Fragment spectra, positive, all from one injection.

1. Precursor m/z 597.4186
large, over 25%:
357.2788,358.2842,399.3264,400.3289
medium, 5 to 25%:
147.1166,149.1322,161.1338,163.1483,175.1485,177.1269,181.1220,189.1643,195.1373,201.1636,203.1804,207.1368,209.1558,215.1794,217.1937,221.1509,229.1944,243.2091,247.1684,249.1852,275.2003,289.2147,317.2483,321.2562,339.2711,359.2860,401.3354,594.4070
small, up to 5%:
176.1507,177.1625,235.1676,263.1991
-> By mass alone: 163.1483 C12H19+, 149.1322 C11H17+, 147.1166 C11H15+. Elutes at 5.7 min.

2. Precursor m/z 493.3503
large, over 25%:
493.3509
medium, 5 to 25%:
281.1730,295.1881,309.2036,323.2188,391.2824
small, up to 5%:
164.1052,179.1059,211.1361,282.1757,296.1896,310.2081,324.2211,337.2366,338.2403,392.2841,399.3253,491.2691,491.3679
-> Best ion formula, uncertain: C27H50NaO6+. This scan alone may not settle the call. Confidence 0.88. Elutes at 5.7 min.
Fragment ions: 179.1059: C11H15O2+; 295.1881: C15H28NaO4+; 309.2036: C16H30NaO4+; 323.2188: C17H32NaO4+; 337.2366: C20H33O4+; 399.3253: C27H43O2+; 493.3509: precursor

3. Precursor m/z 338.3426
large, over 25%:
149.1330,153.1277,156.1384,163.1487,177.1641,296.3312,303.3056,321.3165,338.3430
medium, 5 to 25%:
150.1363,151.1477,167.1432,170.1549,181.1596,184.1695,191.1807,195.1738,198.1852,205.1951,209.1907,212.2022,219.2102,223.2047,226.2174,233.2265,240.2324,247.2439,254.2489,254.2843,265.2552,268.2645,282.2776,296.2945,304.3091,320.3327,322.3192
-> Tentatively the lipid FA 22:1 amide (C22H43NO, [M+H]+). Confidence 0.57. Elutes at 5.7 min.
Fragment ions: 149.1330: C11H17+; 151.1477: C11H19+; 153.1277: C10H17O+; 156.1384: C9H18NO+; 163.1487: C12H19+; 167.1432: C11H19O+; 177.1641: C13H21+; 184.1695: C11H22NO+; 195.1738: C13H23O+; 198.1852: C12H24NO+; 223.2047: C15H27O+; 240.2324: C15H30NO+; 254.2843: C17H36N+; 282.2776: C18H36NO+; 296.2945: C19H38NO+; 296.3312: C20H42N+; 338.3430: precursor

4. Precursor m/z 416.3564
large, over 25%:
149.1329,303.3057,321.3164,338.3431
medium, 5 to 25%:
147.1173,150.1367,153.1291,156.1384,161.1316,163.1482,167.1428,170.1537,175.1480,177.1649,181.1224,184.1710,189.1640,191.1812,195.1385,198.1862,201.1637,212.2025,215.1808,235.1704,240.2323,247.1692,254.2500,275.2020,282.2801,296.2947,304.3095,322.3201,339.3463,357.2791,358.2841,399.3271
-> By mass alone: 170.1537 C10H20NO+, 167.1428 C11H19O+, 163.1482 C12H19+, 161.1316 C12H17+, 156.1384 C9H18NO+, 149.1329 C11H17+. Elutes at 5.8 min.

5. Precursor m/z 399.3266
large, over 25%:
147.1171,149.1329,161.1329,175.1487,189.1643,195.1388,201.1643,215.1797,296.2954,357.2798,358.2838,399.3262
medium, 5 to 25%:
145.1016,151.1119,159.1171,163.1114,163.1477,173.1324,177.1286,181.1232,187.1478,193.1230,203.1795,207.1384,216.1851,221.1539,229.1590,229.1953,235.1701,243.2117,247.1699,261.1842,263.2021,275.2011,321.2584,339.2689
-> Best ion formula, uncertain: C27H43O2+. Class: Steroids and steroid derivatives. Confidence 0.78. Elutes at 5.8 min.
Fragment ions: 145.1016: C11H13+; 147.1171: C11H15+; 149.1329: C11H17+; 151.1119: C10H15O+; 159.1171: C12H15+; 161.1329: C12H17+; 163.1114: C11H15O+; 163.1477: C12H19+; 173.1324: C13H17+; 175.1487: C13H19+; 187.1478: C14H19+; 189.1643: C14H21+; 201.1643: C15H21+; 203.1795: C15H23+; 207.1384: C13H19O2+; 215.1797: C16H23+; 221.1539: C14H21O2+; 229.1590: C16H21O+; 229.1953: C17H25+; 247.1699: C16H23O2+; 261.1842: C17H25O2+; 275.2011: C18H27O2+; 321.2584: C24H33+; 339.2689: C24H35O+; 357.2798: C24H37O2+; 399.3262: precursor

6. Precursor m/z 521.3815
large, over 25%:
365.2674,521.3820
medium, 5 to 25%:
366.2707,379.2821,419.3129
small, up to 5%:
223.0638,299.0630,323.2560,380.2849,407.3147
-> C29H54NaO6+; most likely C29H54O6 as [M+Na]+. No structure assigned. Another ion of the same compound would help confirm this. Confidence 0.88. Elutes at 5.8 min.
Fragment ions: 365.2674: C22H37O4+; 407.3147: C25H43O4+

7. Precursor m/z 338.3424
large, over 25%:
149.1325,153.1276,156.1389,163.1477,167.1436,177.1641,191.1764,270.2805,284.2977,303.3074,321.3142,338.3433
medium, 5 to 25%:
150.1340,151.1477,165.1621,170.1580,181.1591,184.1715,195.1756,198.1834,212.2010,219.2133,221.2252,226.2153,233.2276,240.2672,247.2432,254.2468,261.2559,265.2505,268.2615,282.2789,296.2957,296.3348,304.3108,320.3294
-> Neutral losses: NH3 to 321.3142, C3H6 to 296.2957, C4H8 to 282.2789. By mass alone: 153.1276 C10H17O+, 151.1477 C11H19+. Elutes at 5.9 min.

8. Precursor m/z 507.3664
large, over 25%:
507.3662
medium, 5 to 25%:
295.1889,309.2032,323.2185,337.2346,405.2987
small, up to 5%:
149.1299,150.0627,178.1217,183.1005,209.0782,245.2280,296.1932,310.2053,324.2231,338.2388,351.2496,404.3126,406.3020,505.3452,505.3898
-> Best ion formula, uncertain: C28H52NaO6+. This scan alone may not settle the call. Confidence 0.75. Elutes at 5.9 min.
Fragment ions: 183.1005: C10H15O3+; 209.0782: C9H14NaO4+; 295.1889: C17H27O4+; 309.2032: C16H30NaO4+; 323.2185: C17H32NaO4+; 337.2346: C18H34NaO4+; 351.2496: C19H36NaO4+; 507.3662: precursor

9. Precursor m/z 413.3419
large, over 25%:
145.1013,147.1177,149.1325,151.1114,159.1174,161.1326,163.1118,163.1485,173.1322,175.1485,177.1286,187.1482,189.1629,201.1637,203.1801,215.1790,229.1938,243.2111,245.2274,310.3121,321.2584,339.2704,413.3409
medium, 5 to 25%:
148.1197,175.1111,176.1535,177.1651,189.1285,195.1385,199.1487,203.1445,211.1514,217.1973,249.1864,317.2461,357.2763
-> Formula candidates: C28H45O2+ (score 0.70, explains 71%). Under C28H45O2+: main product ions: 317.2461 C21H33O2+, 243.2111 C18H27+, 229.1938 C17H25+, 215.1790 C16H23+, 201.1637 C15H21+, 199.1487 C15H19+, 195.1385 C12H19O2+, 189.1629 C14H21+, 187.1482 C14H19+, 175.1485 C13H19+, 175.1111 C12H15O+, 173.1322 C13H17+, 163.1485 C12H19+, 163.1118 C11H15O+, 161.1326 C12H17+, 159.1174 C12H15+, 151.1114 C10H15O+, 149.1325 C11H17+, 145.1013 C11H13+. Elutes at 6.0 min.

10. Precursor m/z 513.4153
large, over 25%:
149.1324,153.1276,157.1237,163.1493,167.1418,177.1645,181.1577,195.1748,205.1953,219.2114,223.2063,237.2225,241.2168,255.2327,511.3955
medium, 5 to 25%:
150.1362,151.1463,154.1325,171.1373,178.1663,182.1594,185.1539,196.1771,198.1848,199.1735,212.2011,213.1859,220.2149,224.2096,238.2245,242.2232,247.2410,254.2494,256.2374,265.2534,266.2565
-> By mass alone: 153.1276 C10H17O+, 149.1324 C11H17+. Elutes at 6.1 min.

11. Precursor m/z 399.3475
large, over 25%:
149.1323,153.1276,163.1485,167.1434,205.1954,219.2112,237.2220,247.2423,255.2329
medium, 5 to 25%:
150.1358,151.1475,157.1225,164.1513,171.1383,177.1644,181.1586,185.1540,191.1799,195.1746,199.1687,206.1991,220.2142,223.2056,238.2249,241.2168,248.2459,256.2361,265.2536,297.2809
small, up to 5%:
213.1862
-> Likely 3-dodecanoyloxydodecanoic acid, CCCCCCCCCCCC(=O)OC(CCCCCCCCC)CC(=O)O or a close isomer (C24H46O4, [M+H]+). Confidence 0.89. Elutes at 6.2 min.
Fragment ions: 149.1323: C11H17+; 151.1475: C11H19+; 153.1276: C10H17O+; 157.1225: C9H17O2+; 163.1485: C12H19+; 167.1434: C11H19O+; 171.1383: C10H19O2+; 177.1644: C13H21+; 181.1586: C12H21O+; 185.1540: C11H21O2+; 191.1799: C14H23+; 195.1746: C13H23O+; 199.1687: C12H23O2+; 205.1954: C15H25+; 219.2112: C16H27+; 223.2056: C15H27O+; 237.2220: C16H29O+; 241.2168: C15H29O2+

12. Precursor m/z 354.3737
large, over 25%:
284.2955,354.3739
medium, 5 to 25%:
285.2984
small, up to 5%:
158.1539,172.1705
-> [M+H]+ of C23H47NO; a weak lead is amylamine-C18:0, CCCCCCCCCCCCCCCCCC(=O)NCCCCC or something close to it. Confidence 0.57. Elutes at 6.2 min.
Structure candidates for C23H47NO [M+H]+, most likely first: amylamine-C18:0, CCCCCCCCCCCCCCCCCC(=O)NCCCCC (0.57); N-(3-methylbutyl)octadecanamide, CCCCCCCCCCCCCCCCCC(=O)NCCC(C)C (0.06); something else (0.37)
Fragment ions: 158.1539: C9H20NO+; 284.2955: C18H38NO+; 354.3739: precursor

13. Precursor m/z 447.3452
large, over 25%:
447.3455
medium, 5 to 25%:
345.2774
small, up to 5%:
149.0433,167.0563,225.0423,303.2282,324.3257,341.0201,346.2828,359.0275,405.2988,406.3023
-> Best ion formula, uncertain: C28H47O4+. This scan alone may not settle the call. Confidence 0.80. Elutes at 6.3 min.
Fragment ions: 345.2774: C23H37O2+; 405.2988: C25H41O4+; 447.3455: precursor

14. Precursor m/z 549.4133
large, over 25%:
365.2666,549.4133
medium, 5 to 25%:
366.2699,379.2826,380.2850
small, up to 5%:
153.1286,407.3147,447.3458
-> Best ion formula, uncertain: C31H58NaO6+. This scan alone may not settle the call. Confidence 0.78. Elutes at 6.3 min.
Structure candidates for C31H58O6 [M+Na]+, most likely first: CCCCCCCCC(=O)OCC(CC)(COC(=O)CCCCCC)COC(=O)CCCCCCCC (0.12); something else (0.88)
Fragment ions: 407.3147: C25H43O4+; 447.3458: C28H47O4+; 549.4133: precursor

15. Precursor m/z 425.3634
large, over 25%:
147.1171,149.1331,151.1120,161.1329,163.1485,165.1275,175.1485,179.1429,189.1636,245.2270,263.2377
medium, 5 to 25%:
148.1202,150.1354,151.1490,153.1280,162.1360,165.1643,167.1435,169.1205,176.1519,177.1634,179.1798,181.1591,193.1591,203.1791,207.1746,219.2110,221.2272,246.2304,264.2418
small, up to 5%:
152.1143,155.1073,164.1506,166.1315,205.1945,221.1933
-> Composition C26H49O4+; not identified further. Confidence 0.99. Elutes at 6.3 min.
Fragment ions: 147.1171: C11H15+; 149.1331: C11H17+; 151.1120: C10H15O+; 153.1280: C10H17O+; 155.1073: C9H15O2+; 161.1329: C12H17+; 163.1485: C12H19+; 165.1275: C11H17O+; 165.1643: C12H21+; 167.1435: C11H19O+; 175.1485: C13H19+; 177.1634: C13H21+; 179.1429: C12H19O+; 179.1798: C13H23+; 181.1591: C12H21O+; 189.1636: C14H21+; 193.1591: C13H21O+; 203.1791: C15H23+; 205.1945: C15H25+; 207.1746: C14H23O+; 219.2110: C16H27+; 263.2377: C18H31O+

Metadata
MS platform: maXis
Run details: material: synthetic acyl ester mixture with fatty acid C5:0; run type: standard; method: LC-MS/MS, maXis Q-ToF, positive mode
Project: Synthetic mixtures of acyl esters
